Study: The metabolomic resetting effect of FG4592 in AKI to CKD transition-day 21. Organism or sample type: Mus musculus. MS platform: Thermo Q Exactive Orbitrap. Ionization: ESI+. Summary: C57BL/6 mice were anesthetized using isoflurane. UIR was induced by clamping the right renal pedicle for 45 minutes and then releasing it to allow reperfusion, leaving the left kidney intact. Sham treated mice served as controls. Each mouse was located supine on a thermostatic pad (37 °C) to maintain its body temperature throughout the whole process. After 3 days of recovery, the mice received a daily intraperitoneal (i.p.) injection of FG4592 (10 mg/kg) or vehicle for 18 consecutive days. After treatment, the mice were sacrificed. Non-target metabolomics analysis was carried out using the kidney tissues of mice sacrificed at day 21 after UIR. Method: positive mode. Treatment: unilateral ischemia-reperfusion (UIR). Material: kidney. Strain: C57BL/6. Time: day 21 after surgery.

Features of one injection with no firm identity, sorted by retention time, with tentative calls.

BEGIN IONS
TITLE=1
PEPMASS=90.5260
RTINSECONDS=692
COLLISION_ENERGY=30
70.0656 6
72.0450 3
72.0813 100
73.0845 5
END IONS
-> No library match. No formula scored well. The spectrum may be mixed.

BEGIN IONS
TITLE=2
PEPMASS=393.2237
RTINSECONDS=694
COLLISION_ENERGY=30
57.0705 10 C4H9+
71.0859 11 C5H11+
72.0893 3
95.0859 3 C7H11+
149.0230 53 C8H5O3+
150.0264 32
151.0283 2
155.0100 8
167.0333 2 C8H7O4+
216.8883 2
249.9191 2
250.1760 2
303.1933 2
331.1876 4 C18H28NaO4+ loss of C2H6O2
349.1983 18 C18H30NaO5+ loss of C2H4O
357.2032 4
375.2137 31 C20H32NaO5+ loss of H2O
376.2184 4
393.2241 100 C20H34NaO6+ (precursor)
END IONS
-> Ion C20H34NaO6+, likely [M+Na]+ of C20H34O6; structure open.
Structure candidates for C20H34O6 [M+Na]+, most likely first: 0.30 6-keto-PGF1a, CCCCCC(O)C=CC1C(O)CC(O)C1CC(=O)CCCCC(=O)O; 0.08 19R-Hydroxy-PGE1, CC(O)CCCC(O)C=CC1C(O)CC(=O)C1CCCCCCC(=O)O; 0.07 CC1(O)CC23CC1CCC2C(C)(O)C1CC(O)C(C)(C)C1(O)C(O)C3O; 0.05 grayanotoxin III, CC1(O)CC23CC(O)C4(O)C(CC(O)C4(C)C)C(C)(O)C2CCC1C3O; 0.03 19-hydroxyprostaglandin H1, CC(O)CCCC(O)C=CC1C2CC(OO2)C1CCCCCCC(=O)O; 0.47 other

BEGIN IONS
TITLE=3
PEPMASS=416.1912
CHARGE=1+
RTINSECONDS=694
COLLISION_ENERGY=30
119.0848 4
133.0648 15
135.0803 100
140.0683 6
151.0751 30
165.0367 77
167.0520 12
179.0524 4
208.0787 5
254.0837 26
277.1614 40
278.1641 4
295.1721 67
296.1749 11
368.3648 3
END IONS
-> Tentative composition C19H30NO9+. The call may need more than this one scan. Much of the strong signal is not assigned to this ion.

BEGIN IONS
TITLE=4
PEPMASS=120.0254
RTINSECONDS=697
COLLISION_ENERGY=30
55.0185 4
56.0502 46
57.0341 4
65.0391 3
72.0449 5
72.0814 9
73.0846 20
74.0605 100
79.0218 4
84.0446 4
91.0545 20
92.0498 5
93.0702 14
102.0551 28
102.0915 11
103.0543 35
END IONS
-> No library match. No formula scored well. The spectrum may be mixed.

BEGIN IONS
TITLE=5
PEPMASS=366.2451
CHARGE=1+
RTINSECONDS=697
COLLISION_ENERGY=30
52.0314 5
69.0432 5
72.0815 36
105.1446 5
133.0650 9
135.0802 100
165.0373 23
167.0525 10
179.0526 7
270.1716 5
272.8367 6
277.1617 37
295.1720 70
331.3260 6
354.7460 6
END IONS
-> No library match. Candidate ion formulas, none certain: C21H36NO2S+ (67% of fragment height). Top candidate: [M+H]+ of C21H35NO2S. If C21H36NO2S+: fragments: 295.1720 C17H27O2S+, 277.1617 C17H25OS+, 179.0526 C10H11OS+, 167.0525 C9H11OS+, 165.0373 C9H9OS+, 135.0802 C9H11O+, 133.0650 C9H9O+, 72.0815 C4H10N+.

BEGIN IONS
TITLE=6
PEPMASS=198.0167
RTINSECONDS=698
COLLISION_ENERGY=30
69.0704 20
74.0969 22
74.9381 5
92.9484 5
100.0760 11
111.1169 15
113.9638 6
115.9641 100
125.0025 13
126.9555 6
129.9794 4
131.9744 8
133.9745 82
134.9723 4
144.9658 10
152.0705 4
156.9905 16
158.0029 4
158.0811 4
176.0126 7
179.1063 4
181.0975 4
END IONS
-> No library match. No formula scored well.

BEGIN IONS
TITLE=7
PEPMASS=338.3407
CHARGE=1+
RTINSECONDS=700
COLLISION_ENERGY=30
55.0549 20 C4H7+
57.0706 31 C4H9+
67.0547 20 C5H7+
69.0704 76 C5H9+
71.0861 52 C5H11+
81.0704 48 C6H9+
83.0859 100 C6H11+
93.0701 20 C7H9+
95.0859 68 C7H11+
97.0653 18 C6H9O+
97.1014 64 C7H13+
100.0760 18 C5H10NO+
109.1009 25 C8H13+
111.0806 17 C7H11O+
111.1170 24 C8H15+
114.0913 20 C6H12NO+
121.1015 21 C9H13+
134.0707 13
135.1168 52 C10H15+
154.9249 15
283.1685 68
320.1822 55
END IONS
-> Likely the lipid FA 22:1 amide (C22H43NO, [M+H]+).

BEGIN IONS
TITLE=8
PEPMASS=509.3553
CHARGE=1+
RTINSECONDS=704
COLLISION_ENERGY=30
86.0969 7 C5H12N+
104.1072 90 C5H14NO+
105.1103 10
184.0734 19
266.1721 100 C13H25NNaO3+
267.1748 7
END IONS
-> Ion C26H50N2NaO6+, likely [2M+Na]+ of C13H25NO3; structure open. Class: Fatty Acyls. Another ion of the same compound would help confirm this.

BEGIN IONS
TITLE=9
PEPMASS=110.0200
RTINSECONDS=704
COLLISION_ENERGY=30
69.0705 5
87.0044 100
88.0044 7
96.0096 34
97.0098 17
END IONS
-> Reads as magnesium adduct ion (MgC2H4N3O+). A better scan would help confirm this.

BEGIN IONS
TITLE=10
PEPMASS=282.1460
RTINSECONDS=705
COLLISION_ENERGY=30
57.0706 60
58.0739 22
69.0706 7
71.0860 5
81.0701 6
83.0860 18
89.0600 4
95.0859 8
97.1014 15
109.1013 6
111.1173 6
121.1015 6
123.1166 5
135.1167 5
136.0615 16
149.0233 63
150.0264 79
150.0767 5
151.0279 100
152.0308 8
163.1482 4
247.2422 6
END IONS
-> Composition C13H25KNO3+; not identified further. Another ion of the same compound would help confirm this.

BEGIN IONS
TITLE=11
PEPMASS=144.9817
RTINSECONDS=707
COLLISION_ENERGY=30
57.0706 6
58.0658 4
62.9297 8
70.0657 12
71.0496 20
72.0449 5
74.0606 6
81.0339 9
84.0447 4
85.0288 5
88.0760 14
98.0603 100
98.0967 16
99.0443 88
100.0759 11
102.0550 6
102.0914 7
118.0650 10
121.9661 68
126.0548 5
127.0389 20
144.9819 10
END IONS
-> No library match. No formula scored well. The spectrum may be mixed.

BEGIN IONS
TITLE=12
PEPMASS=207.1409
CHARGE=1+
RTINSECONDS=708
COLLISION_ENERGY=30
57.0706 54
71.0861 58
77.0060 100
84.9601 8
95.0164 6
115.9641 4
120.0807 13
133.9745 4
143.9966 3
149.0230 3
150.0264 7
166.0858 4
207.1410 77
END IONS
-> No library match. No formula scored well. Low-mass fragments fit 71.0861 C5H11+.

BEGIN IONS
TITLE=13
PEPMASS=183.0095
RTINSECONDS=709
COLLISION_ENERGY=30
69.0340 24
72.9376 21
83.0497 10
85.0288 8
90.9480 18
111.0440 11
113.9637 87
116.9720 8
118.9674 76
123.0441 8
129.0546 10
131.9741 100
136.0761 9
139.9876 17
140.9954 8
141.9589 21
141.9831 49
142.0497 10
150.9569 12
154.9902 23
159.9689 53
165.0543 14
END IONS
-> Reads as inorganic or metal-containing ion. The spectrum may be mixed.

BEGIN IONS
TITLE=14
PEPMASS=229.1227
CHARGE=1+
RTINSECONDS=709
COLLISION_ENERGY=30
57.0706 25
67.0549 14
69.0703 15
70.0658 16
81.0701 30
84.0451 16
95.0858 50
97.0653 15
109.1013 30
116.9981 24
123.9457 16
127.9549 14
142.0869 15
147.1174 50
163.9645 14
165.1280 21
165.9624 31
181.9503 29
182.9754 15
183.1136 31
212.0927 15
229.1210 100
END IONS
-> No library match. No formula scored well. Low-mass fragments fit 165.1280 C11H17O+, 147.1174 C11H15+, 109.1013 C8H13+, 97.0653 C6H9O+, 95.0858 C7H11+, 81.0701 C6H9+, 70.0658 C4H8N+, 69.0703 C5H9+, 67.0549 C5H7+. Possible markers: 70.0658 (proline immonium).

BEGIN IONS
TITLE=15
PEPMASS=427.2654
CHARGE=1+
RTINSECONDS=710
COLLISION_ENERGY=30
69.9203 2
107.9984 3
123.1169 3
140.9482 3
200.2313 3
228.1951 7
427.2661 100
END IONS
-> Composition C21H40NaO7+; not identified further. Another ion of the same compound would help confirm this.

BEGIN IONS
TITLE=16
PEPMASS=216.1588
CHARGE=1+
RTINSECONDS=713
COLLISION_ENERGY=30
72.0812 8 C4H10N+
74.0969 10 C4H12N+
81.0704 3
83.0862 3
86.0968 53 C5H12N+
95.0857 3
109.1016 8 C8H13+
128.1069 81 C7H14NO+ loss of C4H8O2
129.1103 4
133.9298 24
151.9400 100
169.9507 28
170.0808 4
170.1173 93 C9H16NO2+ loss of C2H6O
171.1192 9
174.1489 17 C9H20NO2+ loss of C2H2O
174.9555 17
198.1129 7
END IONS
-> Composition C11H22NO3+; not identified further.

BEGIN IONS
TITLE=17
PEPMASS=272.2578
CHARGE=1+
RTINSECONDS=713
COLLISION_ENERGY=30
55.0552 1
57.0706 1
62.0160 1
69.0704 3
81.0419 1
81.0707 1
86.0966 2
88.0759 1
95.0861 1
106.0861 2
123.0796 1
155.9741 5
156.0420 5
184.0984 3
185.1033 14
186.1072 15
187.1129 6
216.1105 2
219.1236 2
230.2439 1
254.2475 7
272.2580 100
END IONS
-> Tentative composition C16H34NO2+.

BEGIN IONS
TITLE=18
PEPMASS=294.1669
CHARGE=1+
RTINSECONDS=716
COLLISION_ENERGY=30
69.0703 4 C5H9+
81.0703 13 C6H9+
93.0700 3 C7H9+
95.0858 6 C7H11+
97.1010 4 C7H13+
102.0916 7 C5H12NO+
107.0492 3 C7H7O+
107.0856 6 C8H11+
109.0648 3 C7H9O+
109.8800 3
119.0855 4 C9H11+
121.1010 4 C9H13+
123.1168 7 C9H15+
149.0961 4 C10H13O+
176.0262 15
202.1060 4 C7H17NNaO4+ loss of C7H8
219.1740 3
220.1776 7
247.9800 4
267.0367 3
277.2178 3
294.1669 100 C14H25NNaO4+ (precursor)
END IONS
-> Tentative composition C14H25NNaO4+. Another ion of the same compound would help confirm this.

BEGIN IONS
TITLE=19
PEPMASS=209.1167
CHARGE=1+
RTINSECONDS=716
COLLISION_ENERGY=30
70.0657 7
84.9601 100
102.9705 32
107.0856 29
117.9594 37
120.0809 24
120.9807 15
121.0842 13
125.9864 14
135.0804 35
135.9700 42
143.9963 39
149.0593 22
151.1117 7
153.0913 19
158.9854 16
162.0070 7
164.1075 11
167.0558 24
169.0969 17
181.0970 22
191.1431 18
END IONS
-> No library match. No formula scored well. Low-mass fragments fit 164.1075 C10H14NO+, 153.0913 C9H13O2+, 151.1117 C10H15O+, 135.0804 C9H11O+, 107.0856 C8H11+, 70.0657 C4H8N+. The spectrum may be mixed.

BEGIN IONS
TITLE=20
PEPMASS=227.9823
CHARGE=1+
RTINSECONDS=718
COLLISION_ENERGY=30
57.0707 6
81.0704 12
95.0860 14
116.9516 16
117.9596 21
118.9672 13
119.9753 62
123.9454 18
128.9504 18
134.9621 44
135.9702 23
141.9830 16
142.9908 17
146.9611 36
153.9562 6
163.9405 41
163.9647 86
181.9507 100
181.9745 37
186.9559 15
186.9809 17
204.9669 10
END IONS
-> Reads as inorganic or metal-containing ion. The spectrum may be mixed.

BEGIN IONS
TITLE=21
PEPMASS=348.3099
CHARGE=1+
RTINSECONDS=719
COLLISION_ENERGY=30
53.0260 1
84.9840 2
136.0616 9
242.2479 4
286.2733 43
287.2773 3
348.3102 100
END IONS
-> Composition C19H42NO4+; not identified further. A better scan would help confirm this.

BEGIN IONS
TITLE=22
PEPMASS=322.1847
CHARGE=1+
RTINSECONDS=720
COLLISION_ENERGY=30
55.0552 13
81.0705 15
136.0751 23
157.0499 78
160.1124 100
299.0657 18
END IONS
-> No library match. No formula scored well. Low-mass fragments fit 160.1124 C11H14N+, 81.0705 C6H9+.
